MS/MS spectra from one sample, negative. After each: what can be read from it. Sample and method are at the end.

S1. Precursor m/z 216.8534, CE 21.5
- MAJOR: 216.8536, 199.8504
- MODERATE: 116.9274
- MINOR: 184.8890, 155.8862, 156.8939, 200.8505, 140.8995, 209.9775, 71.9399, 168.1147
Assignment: Likely inorganic or metal-containing ion. Eluted at 6.4 min.

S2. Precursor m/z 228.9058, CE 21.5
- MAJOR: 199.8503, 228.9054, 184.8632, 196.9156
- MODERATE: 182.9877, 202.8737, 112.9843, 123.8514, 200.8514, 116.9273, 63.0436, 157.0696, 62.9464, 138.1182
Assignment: Likely inorganic or metal-containing ion. The spectrum may be mixed. Eluted at 6.3 min.

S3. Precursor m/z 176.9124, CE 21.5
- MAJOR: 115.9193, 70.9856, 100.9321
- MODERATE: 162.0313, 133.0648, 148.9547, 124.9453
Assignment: Likely inorganic or metal-containing ion. Eluted at 6.4 min.

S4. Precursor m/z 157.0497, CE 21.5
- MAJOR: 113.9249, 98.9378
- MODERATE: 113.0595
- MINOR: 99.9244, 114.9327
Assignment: Likely inorganic or metal-containing ion. The spectrum may be mixed. Eluted at 6.4 min.

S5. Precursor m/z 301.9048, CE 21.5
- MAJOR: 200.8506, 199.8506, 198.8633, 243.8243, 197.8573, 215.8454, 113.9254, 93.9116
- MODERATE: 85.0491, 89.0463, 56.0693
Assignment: Likely inorganic or metal-containing ion. Eluted at 6.4 min.

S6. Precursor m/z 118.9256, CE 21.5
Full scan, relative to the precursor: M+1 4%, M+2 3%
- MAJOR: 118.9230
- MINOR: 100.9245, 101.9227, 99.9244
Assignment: Likely inorganic or metal-containing ion. Eluted at 6.4 min.

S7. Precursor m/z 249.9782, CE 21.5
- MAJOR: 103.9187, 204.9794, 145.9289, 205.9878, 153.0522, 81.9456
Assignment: Likely inorganic or metal-containing ion. The spectrum may be mixed. Eluted at 6.3 min.

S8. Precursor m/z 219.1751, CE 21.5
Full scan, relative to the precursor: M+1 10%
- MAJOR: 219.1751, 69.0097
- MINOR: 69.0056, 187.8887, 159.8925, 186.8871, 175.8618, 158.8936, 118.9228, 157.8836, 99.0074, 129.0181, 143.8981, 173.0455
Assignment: Likely inorganic or metal-containing ion. A better scan would help confirm this. Eluted at 6.4 min.

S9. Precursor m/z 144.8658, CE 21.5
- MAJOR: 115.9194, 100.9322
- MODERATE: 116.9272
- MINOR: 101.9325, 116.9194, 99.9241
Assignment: Likely inorganic or metal-containing ion. The spectrum may be mixed. Eluted at 6.3 min.

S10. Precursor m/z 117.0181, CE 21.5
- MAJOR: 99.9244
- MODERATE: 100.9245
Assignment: Likely inorganic or metal-containing ion. A better scan would help confirm this. The spectrum may be mixed. Eluted at 6.3 min.

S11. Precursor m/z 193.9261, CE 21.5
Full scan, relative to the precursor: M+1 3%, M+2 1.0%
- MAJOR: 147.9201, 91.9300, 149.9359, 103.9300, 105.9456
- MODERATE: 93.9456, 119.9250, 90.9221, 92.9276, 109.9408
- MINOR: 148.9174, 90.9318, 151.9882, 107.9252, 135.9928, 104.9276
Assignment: Likely inorganic or metal-containing ion. Eluted at 6.3 min.

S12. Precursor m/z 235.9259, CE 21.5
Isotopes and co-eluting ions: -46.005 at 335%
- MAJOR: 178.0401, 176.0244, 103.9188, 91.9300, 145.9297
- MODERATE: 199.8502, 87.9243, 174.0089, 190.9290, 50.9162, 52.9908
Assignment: Likely inorganic or metal-containing ion. A better scan would help confirm this. Eluted at 6.4 min.

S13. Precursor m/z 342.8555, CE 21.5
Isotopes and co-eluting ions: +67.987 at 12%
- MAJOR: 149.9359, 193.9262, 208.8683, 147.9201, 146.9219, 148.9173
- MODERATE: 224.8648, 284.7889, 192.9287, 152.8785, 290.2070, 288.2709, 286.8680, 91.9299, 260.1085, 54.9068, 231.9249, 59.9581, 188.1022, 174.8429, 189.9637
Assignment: Likely inorganic or metal-containing ion. Eluted at 6.3 min.

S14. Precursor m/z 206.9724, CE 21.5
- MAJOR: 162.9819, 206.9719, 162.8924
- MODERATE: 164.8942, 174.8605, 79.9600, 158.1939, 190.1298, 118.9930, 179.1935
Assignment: Likely inorganic or metal-containing ion. Eluted at 6.4 min.

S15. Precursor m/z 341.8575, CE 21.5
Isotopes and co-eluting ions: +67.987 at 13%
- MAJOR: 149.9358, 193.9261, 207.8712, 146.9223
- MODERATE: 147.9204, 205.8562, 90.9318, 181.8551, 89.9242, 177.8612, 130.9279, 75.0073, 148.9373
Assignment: Likely inorganic or metal-containing ion. Eluted at 6.3 min.

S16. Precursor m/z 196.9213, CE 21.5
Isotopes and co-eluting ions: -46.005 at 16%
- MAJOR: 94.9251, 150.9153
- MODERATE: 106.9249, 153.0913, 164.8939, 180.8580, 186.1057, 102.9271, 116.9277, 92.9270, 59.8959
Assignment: Likely inorganic or metal-containing ion. Eluted at 6.3 min.

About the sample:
Source: Solanum lycopersicum
MS platform: Thermo Q Exactive Plus Orbitrap
Preparation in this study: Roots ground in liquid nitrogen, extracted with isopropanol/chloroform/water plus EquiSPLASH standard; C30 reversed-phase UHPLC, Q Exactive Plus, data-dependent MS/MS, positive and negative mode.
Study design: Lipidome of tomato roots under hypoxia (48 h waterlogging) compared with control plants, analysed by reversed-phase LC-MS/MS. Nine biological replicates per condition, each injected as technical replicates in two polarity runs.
Method: C30 reversed phase, negative mode
Strain: Moneymaker
Material: roots
Extract: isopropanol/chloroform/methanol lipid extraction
Treatment: control (no waterlogging)
Study: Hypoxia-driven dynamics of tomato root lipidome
